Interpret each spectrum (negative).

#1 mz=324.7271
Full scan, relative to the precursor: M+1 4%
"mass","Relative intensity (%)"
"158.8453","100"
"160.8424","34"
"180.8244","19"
Likely inorganic or metal-containing ion. Estimated probability 0.80. Retention time: 4.9 min.

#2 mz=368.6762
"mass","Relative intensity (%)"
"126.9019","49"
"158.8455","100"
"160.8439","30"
Likely inorganic or metal-containing ion. A better scan would help confirm this. Estimated probability 0.78. Retention time: 5.0 min.

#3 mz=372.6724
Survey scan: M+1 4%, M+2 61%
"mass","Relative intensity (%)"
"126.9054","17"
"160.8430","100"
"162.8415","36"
Likely inorganic or metal-containing ion. A better scan would help confirm this. Estimated probability 0.78. Retention time: 5.0 min.

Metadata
Species: Asparagopsis taxiformis
Mass spectrometer: Bruker timsTOF
Sampling year: 2022
Time: Summer
Material: gametophyte thalli
This injection: site: Bat galim; sample source: sample
Project: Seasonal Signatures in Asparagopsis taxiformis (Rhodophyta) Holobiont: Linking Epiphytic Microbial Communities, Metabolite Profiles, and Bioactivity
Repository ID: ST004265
